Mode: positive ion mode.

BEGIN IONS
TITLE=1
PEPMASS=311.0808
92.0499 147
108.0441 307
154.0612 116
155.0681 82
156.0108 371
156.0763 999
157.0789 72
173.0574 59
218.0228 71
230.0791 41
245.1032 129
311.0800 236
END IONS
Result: [M+H]+ of C12H14N4O4S, probably Sulfadimethoxine, COc1cc(NS(=O)(=O)c2ccc(N)cc2)nc(OC)n1. RT = 4.4 min.
Candidates for C12H14N4O4S [M+H]+, with the chance of each: Sulfadimethoxine, COc1cc(NS(=O)(=O)c2ccc(N)cc2)nc(OC)n1 79%; sulphamoprine, COc1cc(OC)nc(NS(=O)(=O)c2ccc(N)cc2)n1 9%; Sulfadoxine, COc1ncnc(NS(=O)(=O)c2ccc(N)cc2)c1OC 5%; other 7%

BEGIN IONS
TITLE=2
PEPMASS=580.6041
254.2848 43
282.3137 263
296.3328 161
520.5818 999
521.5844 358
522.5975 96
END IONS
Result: Precursor loses C2H4O2 to 520.5818. Assigned ions: 522.5975 C36H76N+, 520.5818 C36H74N+, 296.3328 C20H42N+, 282.3137 C19H40N+, 254.2848 C17H36N+. Ion C38H78NO2+, likely [M+H]+ of C38H77NO2; structure open. RT = 12.2 min

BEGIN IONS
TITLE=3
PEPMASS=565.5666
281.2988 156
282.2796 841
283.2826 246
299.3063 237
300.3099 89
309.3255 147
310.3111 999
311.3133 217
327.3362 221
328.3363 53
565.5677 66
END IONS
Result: Peaks explained: 310.3111 C20H40NO+, 299.3063 C18H39N2O+, 282.2796 C18H36NO+. Tentatively N-[2-(hexadecanoylamino)ethyl]octadecanamide, CCCCCCCCCCCCCCCCCC(=O)NCCNC(=O)CCCCCCCCCCCCCCC or a related isomer (C36H72N2O2, [M+H]+). RT = 10.1 min.
Candidates for C36H72N2O2 [M+H]+, with the chance of each: N-[2-(hexadecanoylamino)ethyl]octadecanamide, CCCCCCCCCCCCCCCCCC(=O)NCCNC(=O)CCCCCCCCCCCCCCC 43%; other 57%

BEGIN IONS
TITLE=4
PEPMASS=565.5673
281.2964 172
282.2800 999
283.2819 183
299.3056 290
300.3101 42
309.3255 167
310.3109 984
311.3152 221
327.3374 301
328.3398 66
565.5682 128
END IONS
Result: Fragments: 310.3109 C20H40NO+, 282.2800 C18H36NO+. Tentatively N-[2-(hexadecanoylamino)ethyl]octadecanamide, CCCCCCCCCCCCCCCCCC(=O)NCCNC(=O)CCCCCCCCCCCCCCC or a related isomer (C36H72N2O2, [M+H]+). Class: Fatty Acyls. RT = 13.0 min.
Candidates for C36H72N2O2 [M+H]+, with the chance of each: N-[2-(hexadecanoylamino)ethyl]octadecanamide, CCCCCCCCCCCCCCCCCC(=O)NCCNC(=O)CCCCCCCCCCCCCCC 58%; other 42%

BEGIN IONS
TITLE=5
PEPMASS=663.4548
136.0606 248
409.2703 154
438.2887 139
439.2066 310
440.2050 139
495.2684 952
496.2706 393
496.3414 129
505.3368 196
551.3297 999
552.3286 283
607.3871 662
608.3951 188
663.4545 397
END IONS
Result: Main product ions: 551.3297 C34H48O4P+, 495.2684 C30H40O4P+. [M+H]+ of C42H63O4P, probably Tris(2,4-di-tert-butylphenyl)phosphate, CC(C)(C)c1ccc(OP(=O)(Oc2ccc(C(C)(C)C)cc2C(C)(C)C)Oc2ccc(C(C)(C)C)cc2C(C)(C)C)c(C(C)(C)C)c1. RT = 11.9 min.
Candidates for C42H63O4P [M+H]+, with the chance of each: Tris(2,4-di-tert-butylphenyl)phosphate, CC(C)(C)c1ccc(OP(=O)(Oc2ccc(C(C)(C)C)cc2C(C)(C)C)Oc2ccc(C(C)(C)C)cc2C(C)(C)C)c(C(C)(C)C)c1 81%; other 19%

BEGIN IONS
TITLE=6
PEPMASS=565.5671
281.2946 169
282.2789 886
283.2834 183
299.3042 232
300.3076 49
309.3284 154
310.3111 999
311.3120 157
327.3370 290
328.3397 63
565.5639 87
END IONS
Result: Main product ions: 327.3370 C20H43N2O+, 310.3111 C20H40NO+, 299.3042 C18H39N2O+, 282.2789 C18H36NO+. Tentatively N-[2-(hexadecanoylamino)ethyl]octadecanamide, CCCCCCCCCCCCCCCCCC(=O)NCCNC(=O)CCCCCCCCCCCCCCC or a related isomer (C36H72N2O2, [M+H]+). RT = 10.1 min.
Candidates for C36H72N2O2 [M+H]+, with the chance of each: N-[2-(hexadecanoylamino)ethyl]octadecanamide, CCCCCCCCCCCCCCCCCC(=O)NCCNC(=O)CCCCCCCCCCCCCCC 43%; other 57%

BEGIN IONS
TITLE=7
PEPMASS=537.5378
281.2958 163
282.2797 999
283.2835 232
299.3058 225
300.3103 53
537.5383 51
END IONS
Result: Fragments: 299.3058 C18H39N2O+, 282.2797 C18H36NO+, 281.2958 C18H37N2+. Tentatively N-[2-(hexadecanoylamino)ethyl]hexadecanamide, CCCCCCCCCCCCCCCC(=O)NCCNC(=O)CCCCCCCCCCCCCCC or a related isomer (C34H68N2O2, [M+H]+). Class: Fatty Acyls. RT = 12.0 min.
Candidates for C34H68N2O2 [M+H]+, with the chance of each: N-[2-(hexadecanoylamino)ethyl]hexadecanamide, CCCCCCCCCCCCCCCC(=O)NCCNC(=O)CCCCCCCCCCCCCCC 68%; other 32%

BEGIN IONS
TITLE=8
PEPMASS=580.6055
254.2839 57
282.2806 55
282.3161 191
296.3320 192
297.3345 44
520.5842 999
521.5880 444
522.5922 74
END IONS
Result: Precursor loses C2H4O2 to 520.5842. Peaks explained: 520.5842 C36H74N+, 296.3320 C20H42N+, 282.3161 C19H40N+, 282.2806 C18H36NO+, 254.2839 C17H36N+. Ion C38H78NO2+, likely [M+H]+ of C38H77NO2; structure open. RT = 12.2 min

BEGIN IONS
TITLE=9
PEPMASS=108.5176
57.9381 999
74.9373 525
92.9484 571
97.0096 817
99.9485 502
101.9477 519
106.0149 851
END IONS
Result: Reads as inorganic or metal-containing ion. RT = 13.2 min

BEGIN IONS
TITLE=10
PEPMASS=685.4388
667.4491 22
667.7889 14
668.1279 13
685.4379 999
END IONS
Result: Composition C42H63NaO4P+; not identified further. Another ion of the same compound would help confirm this. RT = 11.8 min

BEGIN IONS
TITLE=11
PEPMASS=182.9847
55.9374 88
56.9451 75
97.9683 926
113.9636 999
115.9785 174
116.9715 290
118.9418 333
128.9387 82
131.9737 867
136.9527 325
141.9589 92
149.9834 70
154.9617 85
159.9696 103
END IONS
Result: Reads as inorganic or metal-containing ion. RT = 13.4 min

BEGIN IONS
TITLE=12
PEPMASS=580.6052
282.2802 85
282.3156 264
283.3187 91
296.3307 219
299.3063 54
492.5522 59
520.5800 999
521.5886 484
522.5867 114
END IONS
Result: Fragment formulas: 520.5800 C36H74N+, 282.3156 C19H40N+. Ion C38H78NO2+, likely [M+H]+ of C38H77NO2; structure open. RT = 12.1 min

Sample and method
Instrument: maXis
Preparation in this study: Standard ethanol extraction; C18 reversed-phase UHPLC; Bruker maXis Impact Q-TOF, positive polarity LC-MS/MS.
Sample metadata: material: standard mix; extract: ethanol; run type: standard; method: C18 RP-UHPLC, positive mode, maXis Impact
Data set: GFOP - Food - Plate12 fruit vegetable
